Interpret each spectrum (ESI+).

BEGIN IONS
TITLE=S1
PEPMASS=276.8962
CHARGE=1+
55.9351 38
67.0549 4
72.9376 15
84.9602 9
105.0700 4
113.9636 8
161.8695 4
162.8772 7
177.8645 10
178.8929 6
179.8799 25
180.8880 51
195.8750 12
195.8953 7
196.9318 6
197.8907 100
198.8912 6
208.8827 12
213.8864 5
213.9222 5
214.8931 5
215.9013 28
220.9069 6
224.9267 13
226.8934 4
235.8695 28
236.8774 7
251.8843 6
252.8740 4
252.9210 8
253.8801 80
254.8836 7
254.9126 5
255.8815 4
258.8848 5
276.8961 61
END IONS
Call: Likely inorganic or metal-containing ion. Elutes at 6.5 min.

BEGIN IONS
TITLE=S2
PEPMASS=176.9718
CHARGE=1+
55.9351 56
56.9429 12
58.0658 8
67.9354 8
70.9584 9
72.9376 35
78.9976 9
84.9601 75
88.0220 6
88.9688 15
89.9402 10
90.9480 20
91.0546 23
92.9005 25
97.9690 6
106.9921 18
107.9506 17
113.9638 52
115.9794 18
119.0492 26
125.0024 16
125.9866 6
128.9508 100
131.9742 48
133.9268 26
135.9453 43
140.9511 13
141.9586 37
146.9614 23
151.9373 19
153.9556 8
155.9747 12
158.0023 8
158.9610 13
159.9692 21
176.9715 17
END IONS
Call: Likely inorganic or metal-containing ion. Elutes at 6.5 min.

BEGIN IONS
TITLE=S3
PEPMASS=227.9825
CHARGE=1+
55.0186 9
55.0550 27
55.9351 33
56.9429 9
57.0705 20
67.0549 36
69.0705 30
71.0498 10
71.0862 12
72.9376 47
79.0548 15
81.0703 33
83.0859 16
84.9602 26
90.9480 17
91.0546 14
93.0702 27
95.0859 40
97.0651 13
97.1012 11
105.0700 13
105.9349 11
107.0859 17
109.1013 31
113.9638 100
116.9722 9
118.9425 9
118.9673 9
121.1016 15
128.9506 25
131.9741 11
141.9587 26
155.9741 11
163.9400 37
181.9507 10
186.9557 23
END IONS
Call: Likely iron adduct ion: FeC6H8N2O4+. Elutes at 6.5 min.

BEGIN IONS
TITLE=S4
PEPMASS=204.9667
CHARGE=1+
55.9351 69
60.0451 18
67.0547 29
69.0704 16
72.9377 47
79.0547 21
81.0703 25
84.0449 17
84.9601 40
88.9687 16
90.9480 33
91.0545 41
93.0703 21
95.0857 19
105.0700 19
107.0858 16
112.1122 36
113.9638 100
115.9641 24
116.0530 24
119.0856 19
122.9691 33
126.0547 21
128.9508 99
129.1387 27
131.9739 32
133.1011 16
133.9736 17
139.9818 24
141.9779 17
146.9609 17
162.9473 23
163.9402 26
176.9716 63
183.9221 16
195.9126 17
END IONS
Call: Likely iron adduct ion: FeC4H7NO5+. Elutes at 6.5 min.

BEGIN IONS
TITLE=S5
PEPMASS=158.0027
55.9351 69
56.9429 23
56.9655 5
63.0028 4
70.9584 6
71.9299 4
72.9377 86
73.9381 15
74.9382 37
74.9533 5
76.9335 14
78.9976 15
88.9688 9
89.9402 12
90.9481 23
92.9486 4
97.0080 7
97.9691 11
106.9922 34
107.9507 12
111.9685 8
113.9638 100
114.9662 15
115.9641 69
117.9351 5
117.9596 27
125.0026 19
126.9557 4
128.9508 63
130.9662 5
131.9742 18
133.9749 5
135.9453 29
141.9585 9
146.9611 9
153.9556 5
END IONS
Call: Likely inorganic or metal-containing ion. Elutes at 6.5 min.

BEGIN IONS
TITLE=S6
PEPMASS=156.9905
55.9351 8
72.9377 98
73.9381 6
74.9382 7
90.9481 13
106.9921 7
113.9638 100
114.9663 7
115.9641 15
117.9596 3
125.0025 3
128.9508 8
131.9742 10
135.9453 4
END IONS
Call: Likely inorganic or metal-containing ion. Elutes at 6.5 min.

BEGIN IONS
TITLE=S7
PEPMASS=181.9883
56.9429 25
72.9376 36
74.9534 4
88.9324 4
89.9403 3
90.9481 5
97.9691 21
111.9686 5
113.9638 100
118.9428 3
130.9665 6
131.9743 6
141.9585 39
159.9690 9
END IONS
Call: Likely inorganic or metal-containing ion. Elutes at 6.5 min.

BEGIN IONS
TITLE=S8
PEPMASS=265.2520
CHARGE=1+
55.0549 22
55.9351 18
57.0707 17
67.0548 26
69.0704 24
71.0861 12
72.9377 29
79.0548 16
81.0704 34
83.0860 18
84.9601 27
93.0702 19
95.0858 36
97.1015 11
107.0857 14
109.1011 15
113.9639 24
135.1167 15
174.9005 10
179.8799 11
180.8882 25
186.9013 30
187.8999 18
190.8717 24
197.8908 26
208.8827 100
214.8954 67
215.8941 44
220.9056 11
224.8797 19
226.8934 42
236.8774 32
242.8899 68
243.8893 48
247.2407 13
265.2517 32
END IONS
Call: Ion formula C18H33O+; adduct and structure open. This scan alone may not settle the call. Some main peaks are unassigned, so the spectrum may be mixed. Elutes at 6.5 min.

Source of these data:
Source: Mus musculus
Instrument: Q Exactive
Treatment: vehicle
Material: heart slices
Extract: methanol-water (1:1)
Method: C8 column, positive mode, Q Exactive
Latitude and longitude as deposited: 35.19 N, 97.44 W
Study: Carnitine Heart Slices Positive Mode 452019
